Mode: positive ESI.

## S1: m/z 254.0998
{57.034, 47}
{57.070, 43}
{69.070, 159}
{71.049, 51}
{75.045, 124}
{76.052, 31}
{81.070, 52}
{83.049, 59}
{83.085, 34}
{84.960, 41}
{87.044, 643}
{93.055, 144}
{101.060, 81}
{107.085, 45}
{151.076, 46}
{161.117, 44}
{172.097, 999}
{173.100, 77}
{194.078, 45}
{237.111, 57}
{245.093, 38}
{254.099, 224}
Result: [M+Na]+ of C10H17NO5; best candidate, uncertain: 2-[acetyl(2-acetyloxyethyl)amino]ethyl acetate, CC(=O)OCCN(CCOC(C)=O)C(C)=O. Retention 105 s.
Assigned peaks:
- 57.034 C3H5O+
- 57.070 C4H9+
- 69.070 C5H9+
- 71.049 C4H7O+
- 75.045 C3H7O2+
- 81.070 C6H9+
- 83.049 C5H7O+
- 87.044 C4H7O2+
- 93.055 C3H9O3+
- 101.060 C5H9O2+
- 107.085 C8H11+
- 151.076 C9H11O2+
- 161.117 C8H17O3+ (C2NNaO2 lost)
- 172.097 C8H14NO3+ (C2H3NaO2 lost)
- 194.078 C8H13NNaO3+ (C2H4O2 lost)
- 254.099 precursor
Chance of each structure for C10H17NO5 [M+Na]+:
- 2-[acetyl(2-acetyloxyethyl)amino]ethyl acetate, CC(=O)OCCN(CCOC(C)=O)C(C)=O (0.61)
- other (0.39)

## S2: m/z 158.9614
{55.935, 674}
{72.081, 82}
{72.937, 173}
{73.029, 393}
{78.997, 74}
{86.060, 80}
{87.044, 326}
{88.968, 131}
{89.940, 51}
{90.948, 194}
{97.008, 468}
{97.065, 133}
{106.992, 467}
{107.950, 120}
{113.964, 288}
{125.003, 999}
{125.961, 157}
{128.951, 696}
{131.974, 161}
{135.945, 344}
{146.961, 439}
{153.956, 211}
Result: Reads as inorganic or metal-containing ion. Retention 107 s.

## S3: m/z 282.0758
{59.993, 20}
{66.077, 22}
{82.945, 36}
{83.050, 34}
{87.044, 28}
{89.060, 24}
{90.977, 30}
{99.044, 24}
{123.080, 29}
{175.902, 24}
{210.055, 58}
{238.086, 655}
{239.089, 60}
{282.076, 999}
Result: Likely formula C16H11NO4 ([M+H]+, ion C16H12NO4+). Retention 107 s.
Assigned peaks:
- 210.055 C13H8NO2+ (C3H4O2 lost)
- 238.086 C15H12NO2+ (CO2 lost)
- 282.076 precursor

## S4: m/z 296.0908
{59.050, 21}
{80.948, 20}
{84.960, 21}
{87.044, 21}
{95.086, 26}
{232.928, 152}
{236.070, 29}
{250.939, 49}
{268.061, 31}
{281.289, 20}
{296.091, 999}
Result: Reads as inorganic or metal-containing ion. This scan alone may not settle the call. Retention 106 s.

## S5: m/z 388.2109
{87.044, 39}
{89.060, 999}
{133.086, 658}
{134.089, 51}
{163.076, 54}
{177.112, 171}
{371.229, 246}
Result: Best ion formula, uncertain: C22H30NO5+. Retention 108 s.
Assigned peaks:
- 163.076 C10H11O2+

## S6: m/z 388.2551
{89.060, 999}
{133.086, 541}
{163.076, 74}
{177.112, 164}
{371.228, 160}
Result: [M+NH4]+ of C16H34O9; best candidate, uncertain: Octaethylene glycol, OCCOCCOCCOCCOCCOCCOCCOCCO. Retention 107 s.
Assigned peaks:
- 89.060 C4H9O2+
- 133.086 C6H13O3+
- 163.076 C10H11O2+
- 177.112 C8H17O4+
- 371.228 C16H35O9+ (NH3 lost)
Chance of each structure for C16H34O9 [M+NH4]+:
- Octaethylene glycol, OCCOCCOCCOCCOCCOCCOCCOCCO (0.52)
- other (0.48)

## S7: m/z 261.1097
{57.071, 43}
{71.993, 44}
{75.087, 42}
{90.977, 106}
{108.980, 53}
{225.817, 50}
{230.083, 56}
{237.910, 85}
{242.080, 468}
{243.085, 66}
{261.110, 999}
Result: Best ion formula, uncertain: C13H18NaO4+. Another ion of the same compound would help confirm this. Retention 105 s.

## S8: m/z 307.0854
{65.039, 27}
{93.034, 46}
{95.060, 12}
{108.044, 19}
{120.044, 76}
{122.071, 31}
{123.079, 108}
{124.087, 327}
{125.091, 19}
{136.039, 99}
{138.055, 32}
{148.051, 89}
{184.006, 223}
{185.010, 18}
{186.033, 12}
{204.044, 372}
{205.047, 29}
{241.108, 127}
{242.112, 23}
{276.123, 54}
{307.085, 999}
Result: [M+H]+ of C13H14N4O3S, probably Cc1cc(C)nc(NS(=O)(=O)c2ccc(NC=O)cc2)n1. Retention 107 s.
Assigned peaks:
- 65.039 C5H5+
- 93.034 C6H5O+
- 108.044 C6H6NO+
- 120.044 C7H6NO+ (piece *c1ccc(NC=O)cc1)
- 122.071 C6H8N3+ (piece *Nc1nc(C)cc(C)n1)
- 123.079 C6H9N3+•
- 124.087 C6H10N3+ (piece *Nc1nc(C)cc(C)n1)
- 136.039 C7H6NO2+
- 138.055 C7H8NO2+
- 148.051 C7H6N3O+
- 184.006 C7H6NO3S+ (piece *S(=O)(=O)c1ccc(NC=O)cc1)
- 204.044 C6H10N3O3S+
- 241.108 C13H13N4O+ (H2O2S lost)
- 307.085 precursor
Chance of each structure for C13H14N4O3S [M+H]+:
- Cc1cc(C)nc(NS(=O)(=O)c2ccc(NC=O)cc2)n1 (0.73)
- other (0.27)

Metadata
Organism: Homo sapiens
MS platform: Q Exactive
Method: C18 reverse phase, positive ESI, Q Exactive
Run type: standard
Extract: ethanol-water (9:1)
